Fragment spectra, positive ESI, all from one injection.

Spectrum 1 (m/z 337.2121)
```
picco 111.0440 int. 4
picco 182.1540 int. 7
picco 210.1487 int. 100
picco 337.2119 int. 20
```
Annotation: Likely formula C18H28N2O4 ([M+H]+, ion C18H29N2O4+). It comes off at 55.0 min.
Assigned peaks: 337.2119 C18H29N2O4+ (precursor); 210.1487 C12H20NO2+ loss of C6H9NO2; 182.1540 C11H20NO+ loss of C7H9NO3; 111.0440 C6H7O2+

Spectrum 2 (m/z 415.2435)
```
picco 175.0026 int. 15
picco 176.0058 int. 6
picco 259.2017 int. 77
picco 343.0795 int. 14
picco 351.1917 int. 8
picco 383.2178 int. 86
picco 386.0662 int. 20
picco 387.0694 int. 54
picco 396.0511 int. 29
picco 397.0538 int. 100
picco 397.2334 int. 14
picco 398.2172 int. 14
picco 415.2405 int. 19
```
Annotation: Losses from the precursor: NH3 to 398.2172, H2O to 397.2334, CH4O to 383.2178. It comes off at 55.2 min.

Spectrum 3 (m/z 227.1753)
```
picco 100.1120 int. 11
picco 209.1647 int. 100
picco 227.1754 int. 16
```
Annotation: Likely formula C12H22N2O2 ([M+H]+, ion C12H23N2O2+). It comes off at 57.0 min.
Assigned peaks: 227.1754 C12H23N2O2+ (precursor); 209.1647 C12H21N2O+ loss of H2O; 100.1120 C6H14N+ loss of C6H9NO2
Chance of each structure for C12H22N2O2 [M+H]+: 1,8-diazacyclotetradecane-2,7-dione, O=C1CCCCC(=O)NCCCCCCN1, p=0.23; something else, p=0.77

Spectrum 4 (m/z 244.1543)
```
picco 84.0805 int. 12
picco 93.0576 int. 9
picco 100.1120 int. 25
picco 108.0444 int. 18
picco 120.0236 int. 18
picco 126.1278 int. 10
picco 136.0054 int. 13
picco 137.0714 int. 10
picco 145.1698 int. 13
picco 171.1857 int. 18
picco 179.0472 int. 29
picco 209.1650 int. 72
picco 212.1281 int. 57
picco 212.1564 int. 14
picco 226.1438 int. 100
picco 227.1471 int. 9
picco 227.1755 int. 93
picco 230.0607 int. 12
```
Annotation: Tentative composition C12H22NO4+. Some main peaks are unassigned, so the spectrum may be mixed. It comes off at 57.2 min.

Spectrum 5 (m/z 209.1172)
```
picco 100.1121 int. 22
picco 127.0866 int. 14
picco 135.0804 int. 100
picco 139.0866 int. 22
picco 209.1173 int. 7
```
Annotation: Likely formula C12H16O3 ([M+H]+, ion C12H17O3+). It comes off at 59.5 min.
Assigned peaks: 209.1173 C12H17O3+ (precursor); 135.0804 C9H11O+ loss of C3H6O2

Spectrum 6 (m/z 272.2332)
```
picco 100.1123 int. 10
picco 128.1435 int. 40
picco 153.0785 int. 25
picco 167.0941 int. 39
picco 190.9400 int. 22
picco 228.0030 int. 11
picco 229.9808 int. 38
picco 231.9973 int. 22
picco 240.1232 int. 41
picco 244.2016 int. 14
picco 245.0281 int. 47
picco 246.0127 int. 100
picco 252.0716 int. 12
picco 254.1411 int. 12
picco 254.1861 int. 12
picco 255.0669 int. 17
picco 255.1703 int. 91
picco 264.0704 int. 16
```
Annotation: Losses from the precursor: C2H4 to 244.2016. Small ions: 128.1435 C8H18N+, 100.1123 C6H14N+. It comes off at 59.5 min.

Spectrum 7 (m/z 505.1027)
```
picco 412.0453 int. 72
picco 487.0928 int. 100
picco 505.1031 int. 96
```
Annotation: Tentative composition C29H17N2O7+. It comes off at 61.0 min.
Assigned peaks: 505.1031 C29H17N2O7+ (precursor); 487.0928 C29H15N2O6+ loss of H2O

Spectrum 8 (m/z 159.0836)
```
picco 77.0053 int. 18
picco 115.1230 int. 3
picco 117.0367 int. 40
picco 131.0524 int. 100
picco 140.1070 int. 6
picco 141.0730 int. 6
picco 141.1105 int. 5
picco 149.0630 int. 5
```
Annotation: Likely formula C8H14OS ([M+H]+, ion C8H15OS+). It comes off at 61.1 min.
Assigned peaks: 141.0730 C8H13S+ loss of H2O; 131.0524 C6H11OS+ loss of C2H4; 117.0367 C5H9OS+ loss of C3H6; 77.0053 C2H5OS+ loss of C6H10

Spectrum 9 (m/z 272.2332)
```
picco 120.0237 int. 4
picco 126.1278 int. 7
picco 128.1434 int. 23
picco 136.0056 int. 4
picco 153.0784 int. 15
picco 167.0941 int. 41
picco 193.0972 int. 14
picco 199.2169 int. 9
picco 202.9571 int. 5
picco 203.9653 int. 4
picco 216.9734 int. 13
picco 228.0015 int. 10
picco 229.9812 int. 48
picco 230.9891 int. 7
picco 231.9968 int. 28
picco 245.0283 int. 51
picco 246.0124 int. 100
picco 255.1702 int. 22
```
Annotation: Small ions: 128.1434 C8H18N+, 126.1278 C8H16N+. It comes off at 61.2 min.

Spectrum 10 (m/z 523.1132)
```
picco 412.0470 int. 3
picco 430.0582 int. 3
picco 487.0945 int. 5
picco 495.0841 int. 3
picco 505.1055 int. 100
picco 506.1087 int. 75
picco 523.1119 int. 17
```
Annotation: Losses from the precursor: H2O to 505.1055. Candidate ion formulas, none certain: C29H19N2O8+ (score 0.31, explains 92%); C21H23N4O10S+ (score 0.08, explains 95%). It comes off at 61.3 min.

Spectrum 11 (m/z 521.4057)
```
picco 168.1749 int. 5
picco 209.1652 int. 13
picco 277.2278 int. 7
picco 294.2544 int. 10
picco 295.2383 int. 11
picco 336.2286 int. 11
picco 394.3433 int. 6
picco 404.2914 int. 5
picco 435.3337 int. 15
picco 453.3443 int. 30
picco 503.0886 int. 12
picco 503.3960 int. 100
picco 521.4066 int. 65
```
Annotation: Likely formula C29H52N4O4 ([M+H]+, ion C29H53N4O4+). It comes off at 61.6 min.
Assigned peaks: 521.4066 C29H53N4O4+ (precursor); 503.3960 C29H51N4O3+ loss of H2O; 453.3443 C24H45N4O4+ loss of C5H8; 435.3337 C24H43N4O3+ loss of C5H10O; 404.2914 C23H38N3O3+ loss of C6H15NO; 394.3433 C23H44N3O2+ loss of C6H9NO2; 336.2286 C18H30N3O3+ loss of C11H23NO; 295.2383 C17H31N2O2+; 294.2544 C17H32N3O+; 277.2278 C17H29N2O+; 209.1652 C12H21N2O+; 168.1749 C11H22N+

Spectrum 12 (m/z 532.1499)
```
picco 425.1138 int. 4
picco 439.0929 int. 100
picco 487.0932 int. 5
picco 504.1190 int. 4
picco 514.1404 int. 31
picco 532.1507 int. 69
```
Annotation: Likely formula C31H21N3O6 ([M+H]+, ion C31H22N3O6+). It comes off at 62.5 min.
Assigned peaks: 532.1507 C31H22N3O6+ (precursor); 514.1404 C31H20N3O5+ loss of H2O; 487.0932 C29H15N2O6+ loss of C2H7N; 439.0929 C25H15N2O6+ loss of C6H7N; 425.1138 C25H17N2O5+ loss of C6H5NO
Chance of each structure for C31H21N3O6 [M+H]+: O=C(O)c1ccccc1C(=O)c1ccc(O)c(N=Nc2c(O)c(C(=O)Nc3ccccc3)cc3ccccc23)c1, p=0.28; something else, p=0.72

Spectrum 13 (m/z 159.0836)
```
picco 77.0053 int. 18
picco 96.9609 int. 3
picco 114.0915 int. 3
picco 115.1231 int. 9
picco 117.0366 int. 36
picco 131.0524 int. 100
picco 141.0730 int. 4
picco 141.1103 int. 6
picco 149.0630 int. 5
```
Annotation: Likely formula C8H14OS ([M+H]+, ion C8H15OS+). It comes off at 63.0 min.
Assigned peaks: 141.0730 C8H13S+ loss of H2O; 131.0524 C6H11OS+ loss of C2H4; 117.0366 C5H9OS+ loss of C3H6; 77.0053 C2H5OS+ loss of C6H10

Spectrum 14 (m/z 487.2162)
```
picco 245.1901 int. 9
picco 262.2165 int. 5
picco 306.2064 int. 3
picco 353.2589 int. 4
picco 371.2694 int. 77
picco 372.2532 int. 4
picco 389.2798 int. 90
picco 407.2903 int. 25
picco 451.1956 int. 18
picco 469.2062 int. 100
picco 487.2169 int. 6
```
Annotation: Losses from the precursor: H2O to 469.2062, 2 H2O to 451.1956. It comes off at 63.6 min.

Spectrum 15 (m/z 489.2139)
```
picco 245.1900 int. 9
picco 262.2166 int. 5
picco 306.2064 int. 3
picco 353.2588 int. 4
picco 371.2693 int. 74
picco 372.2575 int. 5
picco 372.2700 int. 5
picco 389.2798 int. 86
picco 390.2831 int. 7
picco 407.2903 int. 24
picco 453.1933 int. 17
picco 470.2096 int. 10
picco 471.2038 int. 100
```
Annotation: Losses from the precursor: H2O to 471.2038, 2 H2O to 453.1933. It comes off at 63.6 min.

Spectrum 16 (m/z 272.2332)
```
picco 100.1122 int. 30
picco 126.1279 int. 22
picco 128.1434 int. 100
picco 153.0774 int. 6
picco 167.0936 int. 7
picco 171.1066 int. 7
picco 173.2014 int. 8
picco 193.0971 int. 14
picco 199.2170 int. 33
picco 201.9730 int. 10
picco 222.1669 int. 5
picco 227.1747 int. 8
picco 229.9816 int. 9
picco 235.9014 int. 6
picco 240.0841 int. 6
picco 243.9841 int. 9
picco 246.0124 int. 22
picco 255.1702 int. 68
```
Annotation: Small ions: 173.2014 C10H25N2+, 128.1434 C8H18N+, 126.1279 C8H16N+, 100.1122 C6H14N+. It comes off at 65.0 min.

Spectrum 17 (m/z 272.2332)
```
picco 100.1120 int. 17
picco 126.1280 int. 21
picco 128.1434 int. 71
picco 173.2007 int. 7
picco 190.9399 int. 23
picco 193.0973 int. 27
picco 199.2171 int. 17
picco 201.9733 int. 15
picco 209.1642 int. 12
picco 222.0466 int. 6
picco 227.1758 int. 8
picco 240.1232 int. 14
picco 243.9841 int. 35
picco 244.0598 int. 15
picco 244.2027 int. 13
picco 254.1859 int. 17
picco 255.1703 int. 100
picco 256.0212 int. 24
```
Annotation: Losses from the precursor: C2H4 to 244.2027. Small ions: 173.2007 C10H25N2+, 128.1434 C8H18N+, 126.1280 C8H16N+, 100.1120 C6H14N+. It comes off at 66.1 min.

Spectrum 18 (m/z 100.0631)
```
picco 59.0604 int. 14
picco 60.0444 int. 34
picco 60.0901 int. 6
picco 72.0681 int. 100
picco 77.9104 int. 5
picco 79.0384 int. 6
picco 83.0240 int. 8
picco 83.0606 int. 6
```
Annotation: Losses from the precursor: CO to 72.0681. Small ions: 83.0606 C4H7N2+, 60.0444 C2H6NO+, 59.0604 C2H7N2+. It comes off at 66.5 min.

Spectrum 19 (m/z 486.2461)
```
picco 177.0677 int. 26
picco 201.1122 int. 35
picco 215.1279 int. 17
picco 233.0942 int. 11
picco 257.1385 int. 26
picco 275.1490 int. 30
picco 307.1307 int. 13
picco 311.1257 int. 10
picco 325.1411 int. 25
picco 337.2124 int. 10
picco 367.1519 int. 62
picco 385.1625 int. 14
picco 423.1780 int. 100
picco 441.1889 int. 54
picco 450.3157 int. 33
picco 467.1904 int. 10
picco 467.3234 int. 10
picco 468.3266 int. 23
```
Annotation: Losses from the precursor: C2H7N to 441.1889. Candidate ion formulas, none certain: C20H41NO10P+ (score 0.14, explains 82%). It comes off at 67.1 min.

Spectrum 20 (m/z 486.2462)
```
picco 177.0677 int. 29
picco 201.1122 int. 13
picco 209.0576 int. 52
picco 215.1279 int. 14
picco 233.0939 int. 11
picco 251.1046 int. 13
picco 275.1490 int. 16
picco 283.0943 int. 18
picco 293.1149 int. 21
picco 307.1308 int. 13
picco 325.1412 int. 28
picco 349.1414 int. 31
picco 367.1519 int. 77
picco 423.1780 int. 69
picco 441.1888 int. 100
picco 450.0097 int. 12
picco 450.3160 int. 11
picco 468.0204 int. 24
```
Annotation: Losses from the precursor: C2H7N to 441.1888. Candidate ion formulas, none certain: C25H37NNaO7+ (score 0.09, explains 85%). It comes off at 67.6 min.

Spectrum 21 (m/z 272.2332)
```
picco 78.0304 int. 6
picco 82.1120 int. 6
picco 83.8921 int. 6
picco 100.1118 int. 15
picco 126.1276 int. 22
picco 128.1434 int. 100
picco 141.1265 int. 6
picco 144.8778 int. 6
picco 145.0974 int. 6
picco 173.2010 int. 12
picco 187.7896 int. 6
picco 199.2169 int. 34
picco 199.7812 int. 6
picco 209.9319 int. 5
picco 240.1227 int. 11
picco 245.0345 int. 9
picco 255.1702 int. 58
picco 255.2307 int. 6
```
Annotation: Small ions: 173.2010 C10H25N2+, 128.1434 C8H18N+, 126.1276 C8H16N+, 100.1118 C6H14N+. It comes off at 67.9 min.

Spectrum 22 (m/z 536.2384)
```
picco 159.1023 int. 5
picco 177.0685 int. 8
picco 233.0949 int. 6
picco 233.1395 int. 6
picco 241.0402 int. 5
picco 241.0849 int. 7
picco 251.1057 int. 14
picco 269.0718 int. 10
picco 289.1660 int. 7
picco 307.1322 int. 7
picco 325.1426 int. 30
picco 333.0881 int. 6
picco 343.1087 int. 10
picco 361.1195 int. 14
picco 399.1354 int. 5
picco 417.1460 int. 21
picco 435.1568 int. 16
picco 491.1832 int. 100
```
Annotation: Losses from the precursor: C2H7N to 491.1832. Small ions: 159.1023 C8H15O3+. Candidate ion formulas, none certain: C25H40NNaO8P+ (score 0.32, explains 100%). It comes off at 68.3 min.

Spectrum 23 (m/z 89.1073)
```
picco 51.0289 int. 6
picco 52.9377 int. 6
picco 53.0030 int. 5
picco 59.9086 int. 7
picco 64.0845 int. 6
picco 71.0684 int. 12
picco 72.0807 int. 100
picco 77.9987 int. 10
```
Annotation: Losses from the precursor: NH3 to 72.0807. Small ions: 72.0807 C4H10N+. Candidate ion formulas, none certain: C4H13N2+ (score 0.54, explains 35%). If right, neutral C4H12N2, [M+H]+. It comes off at 68.7 min.

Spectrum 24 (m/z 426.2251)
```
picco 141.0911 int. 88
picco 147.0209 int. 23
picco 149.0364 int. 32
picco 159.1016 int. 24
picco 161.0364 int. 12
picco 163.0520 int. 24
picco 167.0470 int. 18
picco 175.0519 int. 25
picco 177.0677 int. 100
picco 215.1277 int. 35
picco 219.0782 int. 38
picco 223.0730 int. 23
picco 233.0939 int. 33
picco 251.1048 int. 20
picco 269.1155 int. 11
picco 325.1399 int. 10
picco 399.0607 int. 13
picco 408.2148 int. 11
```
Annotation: Losses from the precursor: H2O to 408.2148. Candidate ion formulas, none certain: C18H37NO8P+ (score 0.61, explains 96%); C23H33NNaO5+ (score 0.09, explains 96%). If right, neutral C18H36NO8P, [M+H]+. Assuming C18H37NO8P+: main product ions: 408.2148 C18H35NO7P+, 325.1399 C13H26O7P+, 269.1155 C10H22O6P+, 251.1048 C10H20O5P+, 233.0939 C10H18O4P+, 223.0730 C8H16O5P+, 219.0782 C9H16O4P+, 215.1277 C11H19O4+, 177.0677 C7H14O3P+, 175.0519 C7H12O3P+, 167.0470 C5H12O4P+, 163.0520 C6H12O3P+, 161.0364 C6H10O3P+, 159.1016 C8H15O3+, 149.0364 C5H10O3P+, 147.0209 C5H8O3P+, 141.0911 C8H13O2+. It comes off at 71.7 min.

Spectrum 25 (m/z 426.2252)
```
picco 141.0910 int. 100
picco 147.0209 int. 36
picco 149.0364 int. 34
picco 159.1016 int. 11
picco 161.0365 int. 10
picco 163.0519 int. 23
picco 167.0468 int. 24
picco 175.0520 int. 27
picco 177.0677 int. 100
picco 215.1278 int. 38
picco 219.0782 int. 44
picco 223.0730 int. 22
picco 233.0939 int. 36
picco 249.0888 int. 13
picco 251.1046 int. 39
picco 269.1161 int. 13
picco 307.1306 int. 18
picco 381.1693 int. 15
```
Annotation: Losses from the precursor: C2H7N to 381.1693. Candidate ion formulas, none certain: C18H37NO8P+ (score 0.14, explains 97%). It comes off at 72.2 min.

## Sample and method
Source given for the study: environmental samples
Instrument: LTQ Orbitrap Velos Pro
Study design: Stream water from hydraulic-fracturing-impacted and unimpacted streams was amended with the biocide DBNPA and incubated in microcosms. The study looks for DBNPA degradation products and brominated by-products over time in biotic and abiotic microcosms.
Material: stream water
Health: hydraulic fracturing impacted
Setting: Alex Branch stream
Treatment: DBNPA biocide
Time: day 0
Microcosm type: biotic
Project: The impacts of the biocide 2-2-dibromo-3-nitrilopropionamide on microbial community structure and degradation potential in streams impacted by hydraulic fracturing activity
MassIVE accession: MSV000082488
